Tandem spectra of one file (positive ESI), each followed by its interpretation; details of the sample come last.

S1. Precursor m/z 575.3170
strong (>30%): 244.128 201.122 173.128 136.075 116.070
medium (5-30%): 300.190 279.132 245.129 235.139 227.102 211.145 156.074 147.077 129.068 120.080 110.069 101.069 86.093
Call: Fragments with one fitting formula: 116.070 C5H10NO2+, 101.069 C4H9N2O+. No formula scored well. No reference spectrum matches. Observed at 214 s.

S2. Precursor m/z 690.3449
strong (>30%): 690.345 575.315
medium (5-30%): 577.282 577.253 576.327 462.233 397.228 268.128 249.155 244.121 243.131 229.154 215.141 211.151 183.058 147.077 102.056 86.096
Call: Best ion formula, uncertain: C30H49N7NaO10+. This ion alone may not settle the call. (p = 0.59). Observed at 214 s.
Assigned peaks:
  m/z 690.345 C30H49N7NaO10+ precursor
  m/z 86.096 C5H12N+

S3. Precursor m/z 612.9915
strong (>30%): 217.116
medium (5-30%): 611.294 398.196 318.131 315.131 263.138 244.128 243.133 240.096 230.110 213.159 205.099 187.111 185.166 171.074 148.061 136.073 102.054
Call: Fragments with one fitting formula: 102.054 C4H8NO2+. No formula scored well. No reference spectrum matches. Observed at 217 s.

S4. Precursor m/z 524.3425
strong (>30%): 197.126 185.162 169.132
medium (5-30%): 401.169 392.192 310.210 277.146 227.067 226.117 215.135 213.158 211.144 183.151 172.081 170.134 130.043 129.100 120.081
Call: No formula scored well. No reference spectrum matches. Observed at 217 s.

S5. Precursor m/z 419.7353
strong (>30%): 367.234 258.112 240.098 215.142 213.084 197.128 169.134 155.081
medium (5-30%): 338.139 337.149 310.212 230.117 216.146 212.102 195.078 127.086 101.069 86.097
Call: Fragments with one fitting formula: 169.134 C9H17N2O+, 101.069 C4H9N2O+, 86.097 C5H12N+. Commonly read as 86.097 (leucine or isoleucine immonium), though other structures fit. No formula scored well. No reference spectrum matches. Observed at 217 s.

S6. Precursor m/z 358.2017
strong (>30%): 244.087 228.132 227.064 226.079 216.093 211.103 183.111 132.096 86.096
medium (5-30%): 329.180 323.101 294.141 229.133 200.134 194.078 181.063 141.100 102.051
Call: Fragments with one fitting formula: 86.096 C5H12N+. Commonly read as 86.096 (leucine or isoleucine immonium), though other structures fit. No formula scored well. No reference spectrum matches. Observed at 221 s.

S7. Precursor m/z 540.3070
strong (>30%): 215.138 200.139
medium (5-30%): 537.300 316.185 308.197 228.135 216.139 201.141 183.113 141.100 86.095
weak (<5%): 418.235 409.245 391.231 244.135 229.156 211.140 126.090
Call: Fragments with one fitting formula: 86.095 C5H12N+. Tentative formulas, best first: C27H46N3O6S+ 0.36. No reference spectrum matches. Observed at 221 s.

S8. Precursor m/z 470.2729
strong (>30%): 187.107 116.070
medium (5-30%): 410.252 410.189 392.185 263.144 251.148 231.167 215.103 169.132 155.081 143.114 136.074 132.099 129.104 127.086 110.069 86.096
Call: Losses from the precursor: C2H4O2 to 410.252. Fragments with one fitting formula: 116.070 C5H10NO2+, 86.096 C5H12N+. No formula scored well. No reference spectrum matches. Observed at 223 s.

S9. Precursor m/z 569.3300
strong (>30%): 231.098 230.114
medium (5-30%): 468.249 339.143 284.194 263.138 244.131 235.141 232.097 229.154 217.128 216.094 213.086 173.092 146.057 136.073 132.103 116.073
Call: Fragments with one fitting formula: 132.103 C6H14NO2+. No formula scored well. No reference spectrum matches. Observed at 223 s.

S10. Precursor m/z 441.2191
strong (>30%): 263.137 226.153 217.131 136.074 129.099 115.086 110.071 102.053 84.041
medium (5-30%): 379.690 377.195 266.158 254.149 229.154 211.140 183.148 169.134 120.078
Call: Fragments with one fitting formula: 169.134 C9H17N2O+, 115.086 C5H11N2O+, 102.053 C4H8NO2+. No formula scored well. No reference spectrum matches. Observed at 224 s.

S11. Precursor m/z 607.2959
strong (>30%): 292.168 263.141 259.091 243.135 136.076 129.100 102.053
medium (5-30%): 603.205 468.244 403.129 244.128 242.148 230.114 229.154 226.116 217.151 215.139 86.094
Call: Fragments with one fitting formula: 102.053 C4H8NO2+, 86.094 C5H12N+. Commonly read as 86.094 (leucine or isoleucine immonium), though other structures fit. No formula scored well. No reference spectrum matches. Observed at 227 s.

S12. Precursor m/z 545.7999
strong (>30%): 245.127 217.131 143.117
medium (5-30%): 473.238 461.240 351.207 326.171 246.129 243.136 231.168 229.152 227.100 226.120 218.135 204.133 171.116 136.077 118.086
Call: Fragments with one fitting formula: 118.086 C5H12NO2+. No formula scored well. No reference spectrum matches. Observed at 238 s.

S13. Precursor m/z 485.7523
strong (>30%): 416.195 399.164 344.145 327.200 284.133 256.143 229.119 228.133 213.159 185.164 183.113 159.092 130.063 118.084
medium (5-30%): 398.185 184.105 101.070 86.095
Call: Fragments with one fitting formula: 118.084 C5H12NO2+, 101.070 C4H9N2O+, 86.095 C5H12N+. Commonly read as 86.095 (leucine or isoleucine immonium), though other structures fit. No formula scored well. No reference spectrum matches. Observed at 240 s.

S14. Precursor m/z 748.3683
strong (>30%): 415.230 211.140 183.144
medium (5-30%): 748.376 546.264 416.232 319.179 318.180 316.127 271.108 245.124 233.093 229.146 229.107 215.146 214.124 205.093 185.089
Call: Best ion formula, uncertain: C35H54N7O9S+. (p = 0.59). Observed at 251 s.
Assigned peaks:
  m/z 229.146 C10H21N4S+
  m/z 205.093 C6H13N4O4+
Ranked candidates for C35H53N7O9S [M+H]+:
  CSCCC(NC(=O)C(NC(=O)C(N)C(C)O)C(C)O)C(=O)N1CCCC1C(=O)NC(CC(C)C)C(=O)NC(Cc1c[nH]c2ccccc12)C(=O)O 35%
  none of these 65%

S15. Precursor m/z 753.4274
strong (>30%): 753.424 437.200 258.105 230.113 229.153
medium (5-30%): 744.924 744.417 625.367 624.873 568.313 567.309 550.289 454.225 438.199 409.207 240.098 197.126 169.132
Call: No formula scored well. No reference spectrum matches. Observed at 252 s.

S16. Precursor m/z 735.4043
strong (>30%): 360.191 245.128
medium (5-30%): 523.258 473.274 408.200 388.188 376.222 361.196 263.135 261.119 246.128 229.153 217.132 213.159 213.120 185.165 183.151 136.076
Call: [M+H]+ of C39H54N6O8; a weak lead is CC(C)CC(N)C(=O)NC(C(=O)NC(Cc1ccc(O)cc1)C(=O)N1CCCC1C(=O)NC(Cc1ccccc1)C(=O)N1CCCC1C(=O)O)C(C)C or something close to it. Class: Polypeptides. (p = 0.52). Observed at 252 s.
Assigned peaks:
  m/z 523.258 C27H35N6O5+
  m/z 388.188 C25H26NO3+
  m/z 246.128 C18H16N+
  m/z 229.153 C11H21N2O3+
  m/z 217.132 C13H17N2O+
  m/z 213.159 C11H21N2O2+
  m/z 185.165 C10H21N2O+
  m/z 136.076 C8H10NO+
Ranked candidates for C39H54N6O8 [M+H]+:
  CC(C)CC(N)C(=O)NC(C(=O)NC(Cc1ccc(O)cc1)C(=O)N1CCCC1C(=O)NC(Cc1ccccc1)C(=O)N1CCCC1C(=O)O)C(C)C 38%
  CCC(C)C(NC(=O)C(N)C(C)C)C(=O)NC(Cc1ccc(O)cc1)C(=O)N1CCCC1C(=O)NC(Cc1ccccc1)C(=O)N1CCCC1C(=O)O (in silico) 3%
  none of these 59%

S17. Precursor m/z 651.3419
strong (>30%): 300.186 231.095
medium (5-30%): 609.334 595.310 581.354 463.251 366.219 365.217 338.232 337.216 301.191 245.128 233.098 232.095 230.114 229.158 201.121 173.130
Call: Losses from the precursor: C2H2O to 609.334. No formula scored well. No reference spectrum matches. Observed at 262 s.

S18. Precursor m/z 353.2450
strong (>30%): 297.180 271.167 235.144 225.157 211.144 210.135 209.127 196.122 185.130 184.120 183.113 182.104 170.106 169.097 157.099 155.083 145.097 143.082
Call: Ion formula C24H33O2+; adduct and structure open. Some main peaks are unassigned, so the spectrum may be mixed. Observed at 305 s.

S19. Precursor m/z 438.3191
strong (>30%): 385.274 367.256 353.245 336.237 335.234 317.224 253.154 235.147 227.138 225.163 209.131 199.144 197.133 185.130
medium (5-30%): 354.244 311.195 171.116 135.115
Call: [M+NH4]+ of C25H40O5; best candidate, uncertain: COC(=O)CCC(C)C1CCC2C3C(=O)CC4CC(O)CCC4(C)C3CC(O)C12C. Class: Steroids and steroid derivatives. (p = 0.52). Observed at 349 s.
Assigned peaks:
  m/z 385.274 C25H37O3+
  m/z 353.245 C24H33O2+
  m/z 335.234 C24H31O+
  m/z 235.147 C18H19+
  m/z 225.163 C17H21+
  m/z 209.131 C16H17+
  m/z 197.133 C15H17+
  m/z 185.130 C14H17+
  m/z 171.116 C13H15+
  m/z 135.115 C10H15+
Ranked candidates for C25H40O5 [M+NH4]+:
  COC(=O)CCC(C)C1CCC2C3C(=O)CC4CC(O)CCC4(C)C3CC(O)C12C 52%
  none of these 48%

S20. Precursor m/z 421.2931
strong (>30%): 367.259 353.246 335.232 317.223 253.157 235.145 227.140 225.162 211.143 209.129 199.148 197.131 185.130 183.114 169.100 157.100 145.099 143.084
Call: Ion C25H41O5+, likely [M+H]+ of C25H40O5; structure open. Class: Steroids and steroid derivatives. (p = 0.76). Observed at 349 s.
Assigned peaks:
  m/z 367.259 C25H35O2+
  m/z 353.246 C24H33O2+
  m/z 335.232 C24H31O+
  m/z 317.223 C24H29+
  m/z 227.140 C16H19O+
  m/z 225.162 C17H21+
  m/z 209.129 C16H17+
  m/z 199.148 C15H19+
  m/z 197.131 C15H17+
  m/z 185.130 C14H17+
  m/z 183.114 C14H15+
  m/z 169.100 C13H13+
  m/z 157.100 C12H13+
  m/z 145.099 C11H13+
  m/z 143.084 C11H11+
Ranked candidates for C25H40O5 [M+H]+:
  COC(=O)CCC(C)C1CCC2C3C(=O)CC4CC(O)CCC4(C)C3CC(O)C12C 52%
  none of these 48%

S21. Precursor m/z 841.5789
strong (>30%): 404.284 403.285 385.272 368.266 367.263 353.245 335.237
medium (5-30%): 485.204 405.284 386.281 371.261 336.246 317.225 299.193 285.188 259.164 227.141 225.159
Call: Best ion formula, uncertain: C50H81O10+. This scan alone may not settle the call. (p = 0.77). Observed at 349 s.
Assigned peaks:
  m/z 405.284 C21H41O7+
  m/z 403.285 C25H39O4+
  m/z 385.272 C25H37O3+
  m/z 353.245 C24H33O2+
  m/z 317.225 C24H29+
  m/z 227.141 C16H19O+

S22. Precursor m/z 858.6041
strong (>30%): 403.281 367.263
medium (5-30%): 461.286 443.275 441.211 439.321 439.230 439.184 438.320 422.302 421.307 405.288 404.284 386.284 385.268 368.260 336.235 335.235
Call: Best ion formula, uncertain: C50H84NO10+. This ion alone may not settle the call. (p = 0.70). Observed at 350 s.
Assigned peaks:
  m/z 461.286 C27H41O6+
  m/z 439.230 C23H35O8+
  m/z 439.184 C29H27O4+
  m/z 438.320 C25H44NO5+
  m/z 422.302 C28H40NO2+
  m/z 421.307 C29H41O2+
  m/z 403.281 C25H39O4+
  m/z 385.268 C25H37O3+
  m/z 368.260 C17H38NO7+
  m/z 336.235 C16H34NO6+
  m/z 335.235 C24H31O+

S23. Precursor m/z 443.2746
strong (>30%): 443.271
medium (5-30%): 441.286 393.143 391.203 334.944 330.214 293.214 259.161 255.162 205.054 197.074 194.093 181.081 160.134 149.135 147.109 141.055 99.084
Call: Best ion formula, uncertain: C25H40NaO5+. This ion alone may not settle the call. Observed at 350 s.

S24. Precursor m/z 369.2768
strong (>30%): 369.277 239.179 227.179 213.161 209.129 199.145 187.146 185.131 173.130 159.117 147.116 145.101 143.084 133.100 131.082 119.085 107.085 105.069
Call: Ion formula C25H37O2+; adduct and structure open. Class: Steroids and steroid derivatives. This scan alone may not settle the call. (p = 0.98). Observed at 370 s.
Assigned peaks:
  m/z 369.277 C25H37O2+ precursor
  m/z 239.179 C18H23+
  m/z 227.179 C17H23+
  m/z 213.161 C16H21+
  m/z 209.129 C16H17+
  m/z 199.145 C15H19+
  m/z 187.146 C14H19+
  m/z 185.131 C14H17+
  m/z 173.130 C13H17+
  m/z 159.117 C12H15+
  m/z 147.116 C11H15+
  m/z 145.101 C11H13+
  m/z 143.084 C11H11+
  m/z 133.100 C10H13+
  m/z 119.085 C9H11+
  m/z 107.085 C8H11+
  m/z 105.069 C8H9+

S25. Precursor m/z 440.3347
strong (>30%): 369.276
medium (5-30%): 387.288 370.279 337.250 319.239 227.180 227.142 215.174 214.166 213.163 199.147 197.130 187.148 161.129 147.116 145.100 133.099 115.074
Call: [M+NH4]+ of C25H42O5; probably Cholic Acid, Methyl Ester, COC(=O)CCC(C)C1CCC2C3C(O)CC4CC(O)CCC4(C)C3CC(O)C12C or a near isomer. Class: Steroids and steroid derivatives. (p = 0.84). Observed at 371 s.
Assigned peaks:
  m/z 387.288 C25H39O3+
  m/z 369.276 C25H37O2+
  m/z 337.250 C24H33O+
  m/z 227.180 C17H23+
  m/z 227.142 C16H19O+
  m/z 213.163 C16H21+
  m/z 199.147 C15H19+
  m/z 197.130 C15H17+
  m/z 187.148 C14H19+
  m/z 147.116 C11H15+
  m/z 145.100 C11H13+
  m/z 133.099 C10H13+
  m/z 115.074 C6H11O2+
Ranked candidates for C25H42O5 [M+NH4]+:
  Cholic Acid, Methyl Ester, COC(=O)CCC(C)C1CCC2C3C(O)CC4CC(O)CCC4(C)C3CC(O)C12C 9%
  COC(=O)CCC(C)C1CC(O)C2C3C(O)CC4CC(O)CCC4(C)C3CCC12C 6%
  none of these 85%

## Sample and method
Organism: Mus musculus
Instrument: maXis
Preparation in this study: Fecal cultures exposed to bile acid conjugates, extracted, and analysed by LC-MS/MS on a Bruker maXis qTOF.
Sample metadata: material: fecal culture; dose: 50 uM; method: LC-MS maXis; treatment: Ile-conjugated bile acid
Project: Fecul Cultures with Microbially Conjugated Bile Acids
